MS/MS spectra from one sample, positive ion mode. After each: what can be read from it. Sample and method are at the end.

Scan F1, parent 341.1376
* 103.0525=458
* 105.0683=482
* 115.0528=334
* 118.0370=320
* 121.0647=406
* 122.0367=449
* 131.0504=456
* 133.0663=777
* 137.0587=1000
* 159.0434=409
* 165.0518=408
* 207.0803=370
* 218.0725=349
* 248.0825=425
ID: Composition C20H21O5+; not identified further. Eluted at 3.7 min.

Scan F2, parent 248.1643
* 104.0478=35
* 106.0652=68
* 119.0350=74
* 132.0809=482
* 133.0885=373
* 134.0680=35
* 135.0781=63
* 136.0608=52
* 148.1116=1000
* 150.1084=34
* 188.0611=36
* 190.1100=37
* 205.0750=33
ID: Fragments with one fitting formula: 148.1116 C10H14N+, 106.0652 C7H8N+. Eluted at 3.7 min.

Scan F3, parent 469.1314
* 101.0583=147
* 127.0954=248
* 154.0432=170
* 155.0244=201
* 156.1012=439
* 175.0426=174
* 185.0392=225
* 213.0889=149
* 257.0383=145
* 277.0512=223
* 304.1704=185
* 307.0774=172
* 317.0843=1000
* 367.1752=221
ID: Composition C19H26NaO12+; not identified further. This ion alone may not settle the call. Eluted at 3.8 min.

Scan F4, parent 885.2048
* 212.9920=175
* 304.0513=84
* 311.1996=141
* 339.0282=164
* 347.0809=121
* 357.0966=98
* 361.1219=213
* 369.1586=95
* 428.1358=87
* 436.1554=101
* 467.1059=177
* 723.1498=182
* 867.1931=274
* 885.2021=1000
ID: Mass differences fit H2O to 867.1931, C6H10O5 to 723.1498. Eluted at 3.8 min.

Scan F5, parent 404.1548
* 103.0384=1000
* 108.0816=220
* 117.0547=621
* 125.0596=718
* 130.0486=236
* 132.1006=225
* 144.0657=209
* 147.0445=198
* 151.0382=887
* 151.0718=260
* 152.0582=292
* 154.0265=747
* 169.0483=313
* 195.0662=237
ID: Fragments with one fitting formula: 125.0596 C7H9O2+, 103.0384 C4H7O3+. Eluted at 3.8 min.

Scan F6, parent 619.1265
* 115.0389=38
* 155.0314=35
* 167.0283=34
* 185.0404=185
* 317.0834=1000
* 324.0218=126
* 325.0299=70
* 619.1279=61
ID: Tentatively Quercetin 3-sambubioside, O=c1c(OC2OC(CO)C(O)C(O)C2OC2OCC(O)C(O)C2O)c(-c2ccc(O)c(O)c2)oc2cc(O)cc(O)c12 or a related isomer (C26H28O16, [M+Na]+). Likely class: Flavonoids. Eluted at 3.9 min.
Peak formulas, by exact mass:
- 185.0404 C6H10NaO5+
- 317.0834 C11H18NaO9+
- 324.0218 C15H9NaO7+•
- 325.0299 C15H10NaO7+
- 619.1279 C26H28NaO16+ (precursor)
Possible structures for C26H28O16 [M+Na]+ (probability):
- Quercetin 3-sambubioside, O=c1c(OC2OC(CO)C(O)C(O)C2OC2OCC(O)C(O)C2O)c(-c2ccc(O)c(O)c2)oc2cc(O)cc(O)c12 (0.29)
- Quercetin-3-O-vicianoside, O=c1c(OC2OC(COC3OCC(O)C(O)C3O)C(O)C(O)C2O)c(-c2ccc(O)c(O)c2)oc2cc(O)cc(O)c12 (0.05)
- something else (0.66)

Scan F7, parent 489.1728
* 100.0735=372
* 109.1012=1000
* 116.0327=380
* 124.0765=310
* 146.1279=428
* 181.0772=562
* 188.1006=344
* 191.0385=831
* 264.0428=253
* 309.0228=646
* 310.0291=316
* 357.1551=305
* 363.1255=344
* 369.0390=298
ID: Fragments with one fitting formula: 146.1279 C6H16N3O+, 109.1012 C8H13+. Eluted at 3.9 min.

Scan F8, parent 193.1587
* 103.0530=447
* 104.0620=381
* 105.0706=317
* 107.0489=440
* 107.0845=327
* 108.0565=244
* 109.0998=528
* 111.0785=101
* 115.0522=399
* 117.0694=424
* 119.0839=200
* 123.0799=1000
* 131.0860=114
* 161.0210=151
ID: Likely formula C13H20O ([M+H]+, ion C13H21O+). This scan alone may not settle the call. Eluted at 3.9 min.
Peak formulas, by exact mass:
- 103.0530 C8H7+ (loss of C5H14O)
- 104.0620 C8H8+•
- 107.0489 C7H7O+ (loss of C6H14)
- 107.0845 C8H11+ (loss of C5H10O)
- 108.0565 C7H8O+•
- 109.0998 C8H13+ (loss of C5H8O)
- 123.0799 C8H11O+ (loss of C5H10)

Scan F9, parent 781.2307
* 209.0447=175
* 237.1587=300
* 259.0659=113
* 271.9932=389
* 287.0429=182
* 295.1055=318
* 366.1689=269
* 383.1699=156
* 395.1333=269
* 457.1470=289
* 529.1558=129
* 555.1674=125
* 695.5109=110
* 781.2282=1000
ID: Ion formula probably C34H46KO18+. This ion alone may not settle the call. Eluted at 3.9 min.

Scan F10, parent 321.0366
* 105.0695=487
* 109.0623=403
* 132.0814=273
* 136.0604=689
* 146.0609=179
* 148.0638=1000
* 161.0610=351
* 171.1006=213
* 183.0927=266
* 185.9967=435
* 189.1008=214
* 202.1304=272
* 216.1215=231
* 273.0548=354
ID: Ion formula probably C12H18O4PS2+. Eluted at 4.0 min.

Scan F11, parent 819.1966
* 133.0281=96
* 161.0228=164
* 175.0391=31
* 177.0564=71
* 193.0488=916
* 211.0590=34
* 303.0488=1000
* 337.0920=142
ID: Ion formula probably C37H39O21+. Likely class: Flavonoids. Eluted at 4.0 min.
Peak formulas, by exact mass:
- 133.0281 C8H5O2+
- 161.0228 C9H5O3+
- 193.0488 C10H9O4+
- 303.0488 C15H11O7+

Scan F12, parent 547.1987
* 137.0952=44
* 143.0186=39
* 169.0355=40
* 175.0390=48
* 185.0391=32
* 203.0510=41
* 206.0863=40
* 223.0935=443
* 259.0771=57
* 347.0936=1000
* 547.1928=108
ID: Ion formula probably C22H36NaO14+. Eluted at 4.0 min.
Peak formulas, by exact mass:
- 137.0952 C9H13O+
- 175.0390 C10H7O3+
- 203.0510 C6H12NaO6+
- 223.0935 C10H16NaO4+
- 259.0771 C9H16NaO7+
- 347.0936 C12H20NaO10+
- 547.1928 C22H36NaO14+ (precursor)

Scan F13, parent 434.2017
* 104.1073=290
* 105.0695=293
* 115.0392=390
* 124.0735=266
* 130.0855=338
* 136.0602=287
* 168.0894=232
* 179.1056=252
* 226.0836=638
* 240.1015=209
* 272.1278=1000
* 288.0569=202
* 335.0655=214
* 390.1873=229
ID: Fragments with one fitting formula: 130.0855 C6H12NO2+, 105.0695 C8H9+. Eluted at 4.0 min.

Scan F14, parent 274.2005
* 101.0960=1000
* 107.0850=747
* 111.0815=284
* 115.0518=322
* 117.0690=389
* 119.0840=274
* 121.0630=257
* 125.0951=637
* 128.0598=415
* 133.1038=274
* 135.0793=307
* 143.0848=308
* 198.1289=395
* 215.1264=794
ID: Ion formula probably C14H28NO4+. Eluted at 4.0 min.
Peak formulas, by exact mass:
- 101.0960 C6H13O+
- 107.0850 C8H11+
- 117.0690 C9H9+
- 119.0840 C9H11+
- 125.0951 C8H13O+
- 135.0793 C9H11O+
- 143.0848 C11H11+
- 215.1264 C11H19O4+ (loss of C3H9N)

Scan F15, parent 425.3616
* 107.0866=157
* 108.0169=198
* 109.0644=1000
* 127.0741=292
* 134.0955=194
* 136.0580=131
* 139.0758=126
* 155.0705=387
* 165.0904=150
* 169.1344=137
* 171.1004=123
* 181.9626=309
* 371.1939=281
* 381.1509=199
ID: Tentatively DINCH, CC(C)CCCCCCOC(=O)C1CCCCC1C(=O)OCCCCCCC(C)C (C26H48O4, [M+H]+). Eluted at 4.0 min.

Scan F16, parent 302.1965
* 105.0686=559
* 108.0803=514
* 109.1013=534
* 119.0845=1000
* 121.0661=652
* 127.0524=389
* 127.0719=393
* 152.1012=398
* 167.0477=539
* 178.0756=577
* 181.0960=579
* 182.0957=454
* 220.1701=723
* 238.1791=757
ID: Mass differences fit CH2O2 + H2O to 238.1791. Fragments with one fitting formula: 108.0803 C7H10N+. Eluted at 4.0 min.

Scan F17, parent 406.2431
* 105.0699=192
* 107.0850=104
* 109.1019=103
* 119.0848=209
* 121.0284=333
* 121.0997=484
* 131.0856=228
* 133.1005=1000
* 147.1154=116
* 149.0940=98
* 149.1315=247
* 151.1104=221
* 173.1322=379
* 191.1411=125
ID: Likely CC(=O)CCC1=C(C)C(OC2OC(CO)C(O)C(O)C2O)C(O)CC1(C)C or a close isomer (C19H32O8, [M+NH4]+). Eluted at 4.1 min.
Peak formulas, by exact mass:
- 105.0699 C8H9+
- 107.0850 C8H11+
- 119.0848 C9H11+
- 121.0284 C7H5O2+
- 131.0856 C10H11+
- 147.1154 C11H15+
- 149.1315 C11H17+
- 151.1104 C10H15O+
- 173.1322 C13H17+
Possible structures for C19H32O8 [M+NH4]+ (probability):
- CC(=O)CCC1=C(C)C(OC2OC(CO)C(O)C(O)C2O)C(O)CC1(C)C (0.19)
- CC(=O)CCC1C(C)=CC(OC2OC(CO)C(O)C(O)C2O)C(O)C1(C)C (0.04)
- Icariside B8, CC(=O)CCC1=C(C)C(O)C(OC2OC(CO)C(O)C(O)C2O)CC1(C)C (0.03)
- something else (0.74)

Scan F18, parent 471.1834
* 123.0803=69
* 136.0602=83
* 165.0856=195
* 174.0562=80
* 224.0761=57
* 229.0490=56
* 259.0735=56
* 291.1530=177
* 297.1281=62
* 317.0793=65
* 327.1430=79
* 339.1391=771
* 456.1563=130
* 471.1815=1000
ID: Ion formula probably C20H32NaO11+. This ion alone may not settle the call. Eluted at 4.1 min.
Peak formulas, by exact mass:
- 123.0803 C8H11O+
- 229.0490 C13H9O4+
- 259.0735 C18H11O2+
- 327.1430 C16H23O7+
- 339.1391 C15H24NaO7+
- 456.1563 C19H29NaO11+•
- 471.1815 C20H32NaO11+ (precursor)

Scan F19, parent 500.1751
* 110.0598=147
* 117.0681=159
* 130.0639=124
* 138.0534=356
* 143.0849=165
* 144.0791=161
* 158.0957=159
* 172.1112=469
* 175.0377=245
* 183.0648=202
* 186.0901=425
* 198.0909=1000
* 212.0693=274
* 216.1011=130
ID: Ion formula probably C22H30NO12+. Eluted at 4.1 min.
Peak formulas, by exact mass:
- 110.0598 C6H8NO+
- 130.0639 C9H8N+
- 138.0534 C7H8NO2+
- 143.0849 C11H11+
- 144.0791 C10H10N+
- 158.0957 C11H12N+
- 172.1112 C12H14N+
- 175.0377 C10H7O3+
- 183.0648 C9H11O4+
- 186.0901 C12H12NO+
- 198.0909 C13H12NO+
- 212.0693 C13H10NO2+
- 216.1011 C13H14NO2+

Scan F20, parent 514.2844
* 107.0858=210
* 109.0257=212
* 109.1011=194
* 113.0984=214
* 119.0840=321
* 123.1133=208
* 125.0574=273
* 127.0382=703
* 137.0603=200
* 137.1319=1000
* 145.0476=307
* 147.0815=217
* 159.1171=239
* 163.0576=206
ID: Ion formula probably C22H44NO12+. The call may need more than this one scan. Eluted at 4.1 min.

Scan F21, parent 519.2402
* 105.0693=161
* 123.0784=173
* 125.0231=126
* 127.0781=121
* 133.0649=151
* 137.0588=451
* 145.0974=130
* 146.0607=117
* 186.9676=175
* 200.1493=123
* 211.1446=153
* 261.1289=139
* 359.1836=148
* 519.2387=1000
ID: Fragments with one fitting formula: 125.0231 C6H5O3+, 105.0693 C8H9+. Eluted at 4.1 min.

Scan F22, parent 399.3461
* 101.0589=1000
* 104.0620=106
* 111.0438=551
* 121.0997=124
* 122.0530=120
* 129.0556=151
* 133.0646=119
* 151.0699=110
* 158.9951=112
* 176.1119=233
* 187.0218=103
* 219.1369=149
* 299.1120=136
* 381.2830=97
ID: Likely formula C24H46O4 ([M+H]+, ion C24H47O4+). Likely class: Fatty Acyls. Eluted at 4.1 min.
Peak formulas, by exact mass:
- 101.0589 C5H9O2+
- 104.0620 C8H8+•
- 111.0438 C6H7O2+
- 133.0646 C9H9O+
Possible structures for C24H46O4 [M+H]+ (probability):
- bis(7-methyloctyl) hexanedioate, CC(C)CCCCCCOC(=O)CCCCC(=O)OCCCCCCC(C)C (0.15)
- 6-octadecoxy-6-oxohexanoic acid, CCCCCCCCCCCCCCCCCCOC(=O)CCCCC(=O)O (0.06)
- dinonyl hexanedioate, CCCCCCCCCOC(=O)CCCCC(=O)OCCCCCCCCC (0.06)
- 6-(16-methylheptadecoxy)-6-oxohexanoic acid, CC(C)CCCCCCCCCCCCCCCOC(=O)CCCCC(=O)O (0.03)
- 6-O-decyl 1-O-octyl hexanedioate, CCCCCCCCCCOC(=O)CCCCC(=O)OCCCCCCCC (0.03)
- something else (0.67)

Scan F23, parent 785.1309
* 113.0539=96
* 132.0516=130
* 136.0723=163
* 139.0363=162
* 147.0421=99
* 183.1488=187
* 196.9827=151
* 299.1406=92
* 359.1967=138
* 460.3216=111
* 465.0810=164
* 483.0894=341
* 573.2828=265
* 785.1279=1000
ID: Ion formula probably C37H30NaO18+. Eluted at 4.2 min.

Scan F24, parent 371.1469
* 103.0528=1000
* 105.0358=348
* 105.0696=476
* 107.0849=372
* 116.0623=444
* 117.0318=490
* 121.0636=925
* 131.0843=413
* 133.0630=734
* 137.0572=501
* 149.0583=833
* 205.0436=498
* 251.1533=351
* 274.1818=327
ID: Fragments with one fitting formula: 131.0843 C10H11+, 107.0849 C8H11+, 105.0696 C8H9+. Eluted at 4.2 min.

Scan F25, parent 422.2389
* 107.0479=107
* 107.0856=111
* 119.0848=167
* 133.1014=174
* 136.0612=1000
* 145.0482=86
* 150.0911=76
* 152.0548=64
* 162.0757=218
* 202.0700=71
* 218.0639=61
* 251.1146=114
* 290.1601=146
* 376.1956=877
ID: Ion formula probably C20H32N5O5+. Eluted at 4.2 min.
Peak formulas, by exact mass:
- 107.0479 C7H7O+
- 107.0856 C8H11+
- 119.0848 C9H11+
- 136.0612 C5H6N5+
- 145.0482 C6H9O4+
- 150.0911 C9H12NO+
- 152.0548 C4H10NO5+
- 202.0700 C8H12NO5+
- 251.1146 C13H17NO4+•
- 290.1601 C14H20N5O2+
- 376.1956 C18H26N5O4+ (loss of C2H6O)
Possible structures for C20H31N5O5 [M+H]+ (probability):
- CCCCCCCCCC(=O)OCC1OC(n2cnc3c(N)ncnc32)C(O)C1O (0.38)
- something else (0.62)

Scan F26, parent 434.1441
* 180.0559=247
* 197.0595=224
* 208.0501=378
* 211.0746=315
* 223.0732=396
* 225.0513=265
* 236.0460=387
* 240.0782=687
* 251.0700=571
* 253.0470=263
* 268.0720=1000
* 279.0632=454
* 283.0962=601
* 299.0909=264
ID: No annotation. Eluted at 4.2 min.

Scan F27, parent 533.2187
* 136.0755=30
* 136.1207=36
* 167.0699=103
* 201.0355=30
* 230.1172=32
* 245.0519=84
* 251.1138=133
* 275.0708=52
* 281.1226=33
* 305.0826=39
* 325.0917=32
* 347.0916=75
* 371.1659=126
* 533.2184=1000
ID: Mass differences fit C6H10O5 to 371.1659. Fragments with one fitting formula: 167.0699 C9H11O3+, 136.0755 C8H10NO+. Eluted at 4.3 min.

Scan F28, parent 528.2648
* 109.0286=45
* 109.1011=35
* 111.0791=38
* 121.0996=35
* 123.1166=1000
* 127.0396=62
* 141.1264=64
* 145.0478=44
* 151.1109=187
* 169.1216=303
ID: Fragments with one fitting formula: 169.1216 C10H17O2+, 151.1109 C10H15O+, 141.1264 C9H17O+, 123.1166 C9H15+. Eluted at 4.3 min.

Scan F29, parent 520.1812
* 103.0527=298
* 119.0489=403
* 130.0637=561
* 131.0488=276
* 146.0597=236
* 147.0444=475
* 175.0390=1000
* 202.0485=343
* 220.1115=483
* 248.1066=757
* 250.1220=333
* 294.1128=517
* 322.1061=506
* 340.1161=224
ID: Mass differences fit C6H12O6 to 340.1161. Eluted at 4.3 min.

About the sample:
Source: Oldenlandia diffusa
MS platform: 6545 Q-TOF LC/MS
Study design: Herbal medicine extract of Oldenlandia diffusa (BHSSC) was prepared with 50% ethanol and profiled by LC-Q-TOF in positive ion mode. Five replicate data-dependent acquisition runs are provided with no comparison groups.
Preparation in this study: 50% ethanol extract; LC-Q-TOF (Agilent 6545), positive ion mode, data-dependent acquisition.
Sample metadata: material: herbal medicine (traditional Chinese medicine) extract; extract: 50% ethanol
Title: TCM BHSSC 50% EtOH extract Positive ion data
Tags: TCM, 50% EtOH extract
MassIVE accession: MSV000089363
